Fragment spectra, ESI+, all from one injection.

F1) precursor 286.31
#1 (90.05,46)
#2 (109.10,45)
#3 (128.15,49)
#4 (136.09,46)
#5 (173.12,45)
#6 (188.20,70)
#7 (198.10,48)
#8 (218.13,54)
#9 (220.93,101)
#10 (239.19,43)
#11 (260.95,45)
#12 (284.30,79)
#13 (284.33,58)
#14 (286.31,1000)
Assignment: Tentative composition C18H40NO+. This scan alone may not settle the call. Elutes at 507 s.

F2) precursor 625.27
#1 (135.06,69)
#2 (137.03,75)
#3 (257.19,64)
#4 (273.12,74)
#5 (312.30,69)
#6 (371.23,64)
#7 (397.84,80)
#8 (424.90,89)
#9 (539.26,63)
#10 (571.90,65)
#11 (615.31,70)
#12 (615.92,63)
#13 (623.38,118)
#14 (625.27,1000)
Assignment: Tentative composition C35H37N4O7+. This scan alone may not settle the call. Elutes at 487 s.

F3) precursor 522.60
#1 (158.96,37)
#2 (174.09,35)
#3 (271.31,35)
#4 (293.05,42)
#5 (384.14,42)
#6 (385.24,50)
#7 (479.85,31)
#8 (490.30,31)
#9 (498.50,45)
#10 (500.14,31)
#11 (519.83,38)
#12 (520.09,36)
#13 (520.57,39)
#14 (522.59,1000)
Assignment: Tentative composition C36H76N+. This scan alone may not settle the call. Elutes at 557 s.

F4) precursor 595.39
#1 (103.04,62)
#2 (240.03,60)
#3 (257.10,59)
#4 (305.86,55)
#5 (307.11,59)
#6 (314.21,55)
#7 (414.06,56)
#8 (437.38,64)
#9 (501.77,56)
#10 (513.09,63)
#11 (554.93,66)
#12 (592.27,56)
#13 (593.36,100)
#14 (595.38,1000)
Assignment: Tentative composition C31H56NaO9+. This ion alone may not settle the call. Elutes at 373 s.

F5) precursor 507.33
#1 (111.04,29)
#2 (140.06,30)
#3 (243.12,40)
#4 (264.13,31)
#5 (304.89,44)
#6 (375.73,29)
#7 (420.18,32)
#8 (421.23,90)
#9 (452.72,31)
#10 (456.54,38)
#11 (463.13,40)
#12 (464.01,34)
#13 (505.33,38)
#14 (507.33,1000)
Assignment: Tentative composition C29H47O7+. This scan alone may not settle the call. Elutes at 382 s.

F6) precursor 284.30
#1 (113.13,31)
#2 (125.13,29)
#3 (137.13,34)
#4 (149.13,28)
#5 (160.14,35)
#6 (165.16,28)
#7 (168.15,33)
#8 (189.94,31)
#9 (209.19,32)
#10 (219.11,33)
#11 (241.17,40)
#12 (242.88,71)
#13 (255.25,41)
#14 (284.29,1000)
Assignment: Tentative composition C18H38NO+. This scan alone may not settle the call. Elutes at 534 s.

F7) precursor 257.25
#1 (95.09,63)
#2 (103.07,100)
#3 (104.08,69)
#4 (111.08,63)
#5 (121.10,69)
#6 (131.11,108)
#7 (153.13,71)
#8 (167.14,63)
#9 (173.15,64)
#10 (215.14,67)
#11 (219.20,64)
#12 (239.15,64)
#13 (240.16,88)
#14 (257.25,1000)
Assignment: Tentative composition C16H33O2+. Elutes at 523 s.

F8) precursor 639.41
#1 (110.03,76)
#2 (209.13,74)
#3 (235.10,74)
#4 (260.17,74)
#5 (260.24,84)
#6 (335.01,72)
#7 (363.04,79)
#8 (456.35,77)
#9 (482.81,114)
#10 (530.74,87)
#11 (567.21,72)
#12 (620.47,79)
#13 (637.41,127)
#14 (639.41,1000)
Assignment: Tentative composition C33H60NaO10+. This ion alone may not settle the call. Elutes at 371 s.

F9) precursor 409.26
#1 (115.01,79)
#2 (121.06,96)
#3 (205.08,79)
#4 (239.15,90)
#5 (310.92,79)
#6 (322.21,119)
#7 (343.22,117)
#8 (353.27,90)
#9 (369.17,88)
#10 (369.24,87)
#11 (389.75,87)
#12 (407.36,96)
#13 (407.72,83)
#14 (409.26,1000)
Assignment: The ion is C21H38NaO6+. This ion alone may not settle the call. Elutes at 437 s.

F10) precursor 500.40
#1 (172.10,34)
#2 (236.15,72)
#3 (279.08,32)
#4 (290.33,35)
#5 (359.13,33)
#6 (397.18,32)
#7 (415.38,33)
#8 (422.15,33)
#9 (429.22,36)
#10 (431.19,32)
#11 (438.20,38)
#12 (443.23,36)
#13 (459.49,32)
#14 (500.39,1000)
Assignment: Tentative composition C28H54NO6+. This scan alone may not settle the call. Elutes at 368 s.

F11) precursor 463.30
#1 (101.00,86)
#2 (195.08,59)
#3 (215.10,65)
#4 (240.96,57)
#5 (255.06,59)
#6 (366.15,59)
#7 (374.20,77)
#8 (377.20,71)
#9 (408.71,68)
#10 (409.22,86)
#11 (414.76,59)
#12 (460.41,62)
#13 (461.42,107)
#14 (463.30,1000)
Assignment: The ion is C25H44NaO6+. This ion alone may not settle the call. Elutes at 381 s.

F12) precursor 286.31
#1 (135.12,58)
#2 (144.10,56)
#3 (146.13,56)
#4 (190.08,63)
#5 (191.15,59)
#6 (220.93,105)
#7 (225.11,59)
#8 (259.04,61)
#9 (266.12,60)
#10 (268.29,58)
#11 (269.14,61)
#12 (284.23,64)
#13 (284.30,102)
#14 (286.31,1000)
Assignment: The ion is C18H40NO+. This scan alone may not settle the call. Elutes at 474 s.

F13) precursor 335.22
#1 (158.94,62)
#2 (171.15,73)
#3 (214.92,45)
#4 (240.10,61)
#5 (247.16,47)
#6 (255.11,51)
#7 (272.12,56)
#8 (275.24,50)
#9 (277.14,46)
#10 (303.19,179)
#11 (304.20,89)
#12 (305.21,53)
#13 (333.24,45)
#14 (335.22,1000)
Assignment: The ion is C18H32NaO4+. This scan alone may not settle the call. Elutes at 370 s.

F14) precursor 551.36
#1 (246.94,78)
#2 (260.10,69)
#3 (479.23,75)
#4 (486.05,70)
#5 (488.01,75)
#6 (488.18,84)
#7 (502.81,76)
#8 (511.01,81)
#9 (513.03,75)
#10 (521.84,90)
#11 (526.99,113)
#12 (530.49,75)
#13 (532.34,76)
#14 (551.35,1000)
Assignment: Tentative composition C29H52NaO8+. This ion alone may not settle the call. Elutes at 376 s.

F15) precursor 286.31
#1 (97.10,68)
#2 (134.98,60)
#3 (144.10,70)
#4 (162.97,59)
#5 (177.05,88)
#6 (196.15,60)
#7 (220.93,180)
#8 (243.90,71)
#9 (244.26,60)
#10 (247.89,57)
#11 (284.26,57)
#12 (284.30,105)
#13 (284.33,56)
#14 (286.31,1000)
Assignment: Tentative composition C18H40NO+. This scan alone may not settle the call. Elutes at 539 s.

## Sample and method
Species: Cyanobacteria
MS platform: maXis
Preparation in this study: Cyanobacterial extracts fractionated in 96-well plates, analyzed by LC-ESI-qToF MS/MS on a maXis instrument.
Method: LC-ESI-qToF MS/MS, maXis
Data set: Cyanobacteria
